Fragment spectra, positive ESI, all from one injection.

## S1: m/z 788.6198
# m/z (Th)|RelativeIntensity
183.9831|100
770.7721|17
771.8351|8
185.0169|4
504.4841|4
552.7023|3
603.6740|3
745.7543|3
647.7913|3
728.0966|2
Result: Tentative composition C44H87NO8P+. A better scan would help confirm this. Some main peaks are unassigned, so the spectrum may be mixed. Observed at 5028 s.

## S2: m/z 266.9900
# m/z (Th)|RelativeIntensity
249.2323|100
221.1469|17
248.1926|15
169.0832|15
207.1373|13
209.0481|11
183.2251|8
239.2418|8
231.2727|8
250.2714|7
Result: Likely inorganic or metal-containing ion. A better scan would help confirm this. Estimated probability 0.78. Observed at 4943 s.

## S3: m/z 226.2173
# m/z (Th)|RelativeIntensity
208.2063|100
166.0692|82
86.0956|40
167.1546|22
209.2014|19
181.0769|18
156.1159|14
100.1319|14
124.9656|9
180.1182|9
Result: Tentative composition C14H28NO+. Some main peaks are unassigned, so the spectrum may be mixed. Observed at 5035 s.

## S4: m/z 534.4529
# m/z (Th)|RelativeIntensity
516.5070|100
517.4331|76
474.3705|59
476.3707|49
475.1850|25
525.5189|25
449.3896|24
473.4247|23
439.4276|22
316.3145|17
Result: Tentative composition C33H60NO4+. Observed at 4971 s.

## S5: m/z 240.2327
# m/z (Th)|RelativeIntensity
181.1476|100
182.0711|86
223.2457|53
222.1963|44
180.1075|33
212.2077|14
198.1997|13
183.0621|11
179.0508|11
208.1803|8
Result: Tentative composition C15H30NO+. Some main peaks are unassigned, so the spectrum may be mixed. Observed at 4988 s.

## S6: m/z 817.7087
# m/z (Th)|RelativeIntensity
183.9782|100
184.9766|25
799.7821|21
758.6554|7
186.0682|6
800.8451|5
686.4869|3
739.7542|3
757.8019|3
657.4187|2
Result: Tentative composition C47H96N2O6P+. The selected precursor is its M+2 isotope peak. Observed at 5025 s.

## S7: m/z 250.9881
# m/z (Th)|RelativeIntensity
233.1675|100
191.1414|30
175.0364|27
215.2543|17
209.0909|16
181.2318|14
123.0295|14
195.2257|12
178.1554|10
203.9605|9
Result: Likely inorganic or metal-containing ion. A better scan would help confirm this. Estimated probability 0.78. Observed at 4997 s.

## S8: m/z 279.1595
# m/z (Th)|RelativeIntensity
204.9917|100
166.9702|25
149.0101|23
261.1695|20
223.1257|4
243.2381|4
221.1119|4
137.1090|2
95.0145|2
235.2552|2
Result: Composition C16H23O4+; not identified further. A better scan would help confirm this. Some main peaks are unassigned, so the spectrum may be mixed. Observed at 5058 s.

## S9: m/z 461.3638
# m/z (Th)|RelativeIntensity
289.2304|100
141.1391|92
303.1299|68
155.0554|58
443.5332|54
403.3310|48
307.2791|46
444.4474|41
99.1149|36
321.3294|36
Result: Composition C29H49O4+; not identified further. A better scan would help confirm this. Some main peaks are unassigned, so the spectrum may be mixed. Observed at 4937 s.

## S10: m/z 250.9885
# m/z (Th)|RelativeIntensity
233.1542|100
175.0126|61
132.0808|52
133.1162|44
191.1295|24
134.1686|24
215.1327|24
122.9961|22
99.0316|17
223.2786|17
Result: Likely inorganic or metal-containing ion. A better scan would help confirm this. Estimated probability 0.78. Observed at 4934 s.

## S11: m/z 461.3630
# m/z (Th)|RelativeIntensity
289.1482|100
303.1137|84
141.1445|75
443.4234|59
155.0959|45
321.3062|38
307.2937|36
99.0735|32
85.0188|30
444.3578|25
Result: Composition C29H49O4+; not identified further. A better scan would help confirm this. Some main peaks are unassigned, so the spectrum may be mixed. Observed at 4998 s.

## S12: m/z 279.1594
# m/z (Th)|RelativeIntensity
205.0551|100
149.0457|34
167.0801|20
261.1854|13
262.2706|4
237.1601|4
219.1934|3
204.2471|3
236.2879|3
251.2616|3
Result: Composition C16H23O4+; not identified further. A better scan would help confirm this. Some main peaks are unassigned, so the spectrum may be mixed. Observed at 4995 s.

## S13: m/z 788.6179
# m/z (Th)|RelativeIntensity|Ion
183.9648|100|C2H3NO7P+
770.7675|13|
771.7468|4|
184.9826|3|
647.5988|3|
769.8010|2|
729.8923|2|
703.7880|2|
552.8122|2|
730.7992|2|
Result: Tentatively the lipid PC 36:1 (C44H86NO8P, [M+H]+). A better scan would help confirm this. Estimated probability 0.70. Observed at 4965 s.

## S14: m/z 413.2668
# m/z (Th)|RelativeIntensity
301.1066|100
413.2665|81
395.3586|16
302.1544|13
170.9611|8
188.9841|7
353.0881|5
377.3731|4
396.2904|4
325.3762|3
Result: Tentative composition C24H38NaO4+. A better scan would help confirm this. Some main peaks are unassigned, so the spectrum may be mixed. Observed at 4979 s.

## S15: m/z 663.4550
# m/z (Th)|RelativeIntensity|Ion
495.2668|100|C30H40O4P+ loss of C12H24
551.3302|71|C34H48O4P+ loss of C8H16
607.3929|19|C38H56O4P+ loss of C4H8
439.2040|14|C26H32O4P+
663.4568|2|C42H64O4P+ (precursor)
Result: [M+H]+ of C42H63O4P, probably Tris(2,4-di-tert-butylphenyl)phosphate, CC(C)(C)c1ccc(OP(=O)(Oc2ccc(C(C)(C)C)cc2C(C)(C)C)Oc2ccc(C(C)(C)C)cc2C(C)(C)C)c(C(C)(C)C)c1. Class: Organic phosphoric acids and derivatives. Estimated probability 0.80. Observed at 4953 s.
Structure candidates for C42H63O4P [M+H]+, most likely first: 0.80 Tris(2,4-di-tert-butylphenyl)phosphate, CC(C)(C)c1ccc(OP(=O)(Oc2ccc(C(C)(C)C)cc2C(C)(C)C)Oc2ccc(C(C)(C)C)cc2C(C)(C)C)c(C(C)(C)C)c1; 0.04 tris(3,5-ditert-butylphenyl) phosphate, CC(C)(C)c1cc(OP(=O)(Oc2cc(C(C)(C)C)cc(C(C)(C)C)c2)Oc2cc(C(C)(C)C)cc(C(C)(C)C)c2)cc(C(C)(C)C)c1; 0.16 not listed

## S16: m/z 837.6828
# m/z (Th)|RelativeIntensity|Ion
654.6166|100|
778.6088|24|C44H86NNaO6P+ loss of C3H9N
146.9821|14|C2H5NaO4P+
614.6236|3|
184.0741|2|
632.6357|2|
392.3893|1|
Result: Probably SM 42:1;O2, C47H95N2O6P, as [M+Na]+. Estimated probability 0.83. Observed at 4973 s.

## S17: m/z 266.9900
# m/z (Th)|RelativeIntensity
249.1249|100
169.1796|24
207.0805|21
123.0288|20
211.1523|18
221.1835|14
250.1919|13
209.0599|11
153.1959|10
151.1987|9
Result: Likely inorganic or metal-containing ion. A better scan would help confirm this. Estimated probability 0.78. Observed at 5006 s.

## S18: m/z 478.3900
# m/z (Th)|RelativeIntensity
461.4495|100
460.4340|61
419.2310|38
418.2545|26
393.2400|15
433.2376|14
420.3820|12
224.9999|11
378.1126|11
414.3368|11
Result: Tentative composition C29H52NO4+. A better scan would help confirm this. Some main peaks are unassigned, so the spectrum may be mixed. Observed at 4981 s.

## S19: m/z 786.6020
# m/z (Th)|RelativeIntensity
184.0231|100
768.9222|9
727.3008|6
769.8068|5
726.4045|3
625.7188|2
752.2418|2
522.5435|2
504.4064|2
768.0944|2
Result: Tentative composition C44H85NO8P+. Observed at 4947 s.

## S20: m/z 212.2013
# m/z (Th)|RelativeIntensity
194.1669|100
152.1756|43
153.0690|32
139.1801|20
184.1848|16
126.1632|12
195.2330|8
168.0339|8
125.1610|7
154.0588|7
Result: Composition C13H26NO+; not identified further. Some main peaks are unassigned, so the spectrum may be mixed. Observed at 4946 s.

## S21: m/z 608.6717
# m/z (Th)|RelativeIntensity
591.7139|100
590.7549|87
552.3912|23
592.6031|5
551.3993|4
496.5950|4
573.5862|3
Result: Likely inorganic or metal-containing ion. Estimated probability 0.80. Observed at 5052 s.

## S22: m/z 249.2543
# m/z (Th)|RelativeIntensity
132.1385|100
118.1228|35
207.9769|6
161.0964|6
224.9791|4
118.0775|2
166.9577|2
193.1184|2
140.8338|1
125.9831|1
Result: Small ions: 132.1385 C7H18NO+, 118.1228 C6H16NO+. Observed at 5023 s.

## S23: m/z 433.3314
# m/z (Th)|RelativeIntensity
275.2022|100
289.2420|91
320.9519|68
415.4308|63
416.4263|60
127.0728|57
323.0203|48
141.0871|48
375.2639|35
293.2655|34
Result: Tentative composition C27H45O4+. Some main peaks are unassigned, so the spectrum may be mixed. Observed at 4993 s.

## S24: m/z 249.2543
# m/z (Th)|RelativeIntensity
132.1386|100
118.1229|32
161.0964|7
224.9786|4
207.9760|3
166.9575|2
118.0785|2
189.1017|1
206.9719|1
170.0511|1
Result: Small ions: 132.1386 C7H18NO+, 118.1229 C6H16NO+. Observed at 4960 s.

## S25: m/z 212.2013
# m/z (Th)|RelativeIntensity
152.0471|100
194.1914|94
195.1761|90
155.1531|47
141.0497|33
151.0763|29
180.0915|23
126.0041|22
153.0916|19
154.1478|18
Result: Tentative composition C13H26NO+. Some main peaks are unassigned, so the spectrum may be mixed. Observed at 5008 s.

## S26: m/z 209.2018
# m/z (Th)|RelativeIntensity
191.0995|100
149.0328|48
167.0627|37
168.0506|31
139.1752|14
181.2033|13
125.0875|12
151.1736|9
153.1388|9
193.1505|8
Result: Composition C13H25N2+; not identified further. A better scan would help confirm this. Some main peaks are unassigned, so the spectrum may be mixed. Observed at 4983 s.

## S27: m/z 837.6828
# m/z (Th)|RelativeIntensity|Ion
654.6171|100|
778.6092|24|C44H86NNaO6P+ loss of C3H9N
146.9822|14|C2H5NaO4P+
614.6239|3|
184.0739|3|
632.6375|2|
837.6888|1|C47H95N2NaO6P+ (precursor)
Result: Probably SM 42:1;O2, C47H95N2O6P, as [M+Na]+. Estimated probability 0.83. Observed at 5036 s.

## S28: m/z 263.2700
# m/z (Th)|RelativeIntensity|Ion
132.1385|100|C7H18NO+ loss of C7H17NO
222.9772|13|
205.0066|4|
220.9756|3|
146.1543|2|
179.0271|1|
Result: Tentative composition C14H35N2O2+. Estimated probability 0.81. Observed at 5042 s.

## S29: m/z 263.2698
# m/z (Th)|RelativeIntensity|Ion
132.1386|100|C7H18NO+ loss of C7H17NO
222.9774|13|
205.0069|3|
220.9758|3|
146.1544|2|
179.0279|2|
Result: Tentative composition C14H35N2O2+. Estimated probability 0.81. Observed at 4979 s.

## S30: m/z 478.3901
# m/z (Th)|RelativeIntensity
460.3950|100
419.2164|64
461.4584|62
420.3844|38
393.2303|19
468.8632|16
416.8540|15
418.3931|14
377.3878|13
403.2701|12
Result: Tentative composition C29H52NO4+. Some main peaks are unassigned, so the spectrum may be mixed. Observed at 5044 s.

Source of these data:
Source: Homo sapiens
Mass spectrometer: LTQ Orbitrap Velos
Sample metadata: treatment: mock infection (no virus); method: lipidomics LC-MS/MS, positive mode, HSS T3, LTQ Orbitrap Velos; time: 48 h; material: primary lung fibroblasts
Data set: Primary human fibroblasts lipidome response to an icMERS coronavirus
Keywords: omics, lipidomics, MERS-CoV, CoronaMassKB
